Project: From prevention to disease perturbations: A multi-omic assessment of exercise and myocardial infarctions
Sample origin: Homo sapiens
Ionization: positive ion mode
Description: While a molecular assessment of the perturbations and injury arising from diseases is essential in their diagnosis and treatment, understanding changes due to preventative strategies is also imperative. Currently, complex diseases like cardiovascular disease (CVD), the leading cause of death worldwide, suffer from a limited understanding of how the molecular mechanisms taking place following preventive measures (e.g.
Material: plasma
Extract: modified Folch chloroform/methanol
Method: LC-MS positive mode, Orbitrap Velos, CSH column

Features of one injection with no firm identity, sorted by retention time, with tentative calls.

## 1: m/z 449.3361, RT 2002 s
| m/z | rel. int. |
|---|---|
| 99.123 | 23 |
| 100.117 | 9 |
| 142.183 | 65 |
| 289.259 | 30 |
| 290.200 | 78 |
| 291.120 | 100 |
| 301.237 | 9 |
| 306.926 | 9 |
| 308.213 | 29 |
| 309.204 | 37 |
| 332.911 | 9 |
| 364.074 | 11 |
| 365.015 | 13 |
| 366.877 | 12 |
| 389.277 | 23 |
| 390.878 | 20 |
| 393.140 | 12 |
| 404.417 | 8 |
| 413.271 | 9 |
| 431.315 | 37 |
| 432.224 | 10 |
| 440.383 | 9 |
Best ion formula, uncertain: C26H45N2O4+. A better scan would help confirm this.

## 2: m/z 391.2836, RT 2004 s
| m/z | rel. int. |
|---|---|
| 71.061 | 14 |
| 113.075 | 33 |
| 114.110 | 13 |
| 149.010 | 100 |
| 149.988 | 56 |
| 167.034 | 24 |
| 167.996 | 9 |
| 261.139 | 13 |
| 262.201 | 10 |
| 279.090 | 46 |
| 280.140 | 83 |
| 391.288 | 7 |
Best ion formula, uncertain: C24H39O4+. A better scan would help confirm this. Some main peaks are unassigned, so the spectrum may be mixed.

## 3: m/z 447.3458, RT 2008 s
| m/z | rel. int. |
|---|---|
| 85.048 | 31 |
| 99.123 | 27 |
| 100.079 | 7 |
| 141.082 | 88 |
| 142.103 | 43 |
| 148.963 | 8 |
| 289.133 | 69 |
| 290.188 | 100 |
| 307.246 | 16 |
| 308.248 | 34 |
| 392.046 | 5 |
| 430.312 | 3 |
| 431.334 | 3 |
Best ion formula, uncertain: C28H47O4+. A better scan would help confirm this. Some main peaks are unassigned, so the spectrum may be mixed.

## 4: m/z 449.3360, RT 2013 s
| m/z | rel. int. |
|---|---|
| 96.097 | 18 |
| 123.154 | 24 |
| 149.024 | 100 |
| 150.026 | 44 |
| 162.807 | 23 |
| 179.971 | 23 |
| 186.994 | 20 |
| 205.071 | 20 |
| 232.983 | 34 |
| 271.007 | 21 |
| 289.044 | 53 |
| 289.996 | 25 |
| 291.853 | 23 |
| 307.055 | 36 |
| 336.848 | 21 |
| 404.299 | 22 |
Best ion formula, uncertain: C26H45N2O4+. A better scan would help confirm this.

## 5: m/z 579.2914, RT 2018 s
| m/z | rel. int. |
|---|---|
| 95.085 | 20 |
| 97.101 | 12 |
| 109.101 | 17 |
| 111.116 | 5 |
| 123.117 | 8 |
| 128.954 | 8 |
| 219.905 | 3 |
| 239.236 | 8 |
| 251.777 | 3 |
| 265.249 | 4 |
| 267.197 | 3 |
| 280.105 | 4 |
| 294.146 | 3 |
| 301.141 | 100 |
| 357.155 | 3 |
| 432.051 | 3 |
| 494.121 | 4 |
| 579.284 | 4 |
Best ion formula, uncertain: C32H44NaO8+. (p = 0.59)

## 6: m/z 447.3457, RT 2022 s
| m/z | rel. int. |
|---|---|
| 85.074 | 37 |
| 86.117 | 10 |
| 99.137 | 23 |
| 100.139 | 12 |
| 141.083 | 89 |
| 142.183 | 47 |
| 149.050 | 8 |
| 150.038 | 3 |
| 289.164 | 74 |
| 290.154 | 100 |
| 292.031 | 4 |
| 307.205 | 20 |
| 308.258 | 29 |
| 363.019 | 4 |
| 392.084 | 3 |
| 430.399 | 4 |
Best ion formula, uncertain: C28H47O4+. A better scan would help confirm this. Some main peaks are unassigned, so the spectrum may be mixed.

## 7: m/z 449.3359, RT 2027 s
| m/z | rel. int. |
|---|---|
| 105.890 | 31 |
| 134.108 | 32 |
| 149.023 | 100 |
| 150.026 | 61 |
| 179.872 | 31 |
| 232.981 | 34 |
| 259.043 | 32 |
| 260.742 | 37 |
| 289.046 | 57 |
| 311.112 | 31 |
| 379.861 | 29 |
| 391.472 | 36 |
Best ion formula, uncertain: C26H45N2O4+. A better scan would help confirm this.

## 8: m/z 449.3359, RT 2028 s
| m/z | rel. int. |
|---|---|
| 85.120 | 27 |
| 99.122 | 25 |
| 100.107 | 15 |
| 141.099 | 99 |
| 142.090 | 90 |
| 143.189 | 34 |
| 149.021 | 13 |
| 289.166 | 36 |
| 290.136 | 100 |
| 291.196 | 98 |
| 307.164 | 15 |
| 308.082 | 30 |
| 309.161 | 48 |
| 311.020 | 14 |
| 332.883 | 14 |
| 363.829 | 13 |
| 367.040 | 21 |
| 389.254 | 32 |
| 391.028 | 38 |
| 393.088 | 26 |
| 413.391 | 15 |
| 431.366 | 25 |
Best ion formula, uncertain: C26H45N2O4+. A better scan would help confirm this. Some main peaks are unassigned, so the spectrum may be mixed.

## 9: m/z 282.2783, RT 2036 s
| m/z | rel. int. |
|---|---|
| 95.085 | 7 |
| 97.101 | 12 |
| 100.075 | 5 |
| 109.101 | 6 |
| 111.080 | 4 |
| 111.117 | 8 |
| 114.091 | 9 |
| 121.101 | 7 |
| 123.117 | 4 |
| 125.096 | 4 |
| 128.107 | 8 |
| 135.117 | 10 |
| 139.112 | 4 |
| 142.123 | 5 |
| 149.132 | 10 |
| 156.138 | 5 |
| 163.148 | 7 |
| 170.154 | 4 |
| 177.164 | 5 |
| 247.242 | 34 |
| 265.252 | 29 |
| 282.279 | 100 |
Neutral losses: NH3 to 265.252, H2O + NH3 to 247.242. A weak lead: FA 18:1 amide, C18H35NO, [M+H]+. (p = 0.61)

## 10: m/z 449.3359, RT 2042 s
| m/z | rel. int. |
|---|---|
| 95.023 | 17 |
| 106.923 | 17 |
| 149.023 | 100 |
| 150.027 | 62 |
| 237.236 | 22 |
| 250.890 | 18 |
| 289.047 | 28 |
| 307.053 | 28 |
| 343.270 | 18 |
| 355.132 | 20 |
Best ion formula, uncertain: C26H45N2O4+. A better scan would help confirm this.
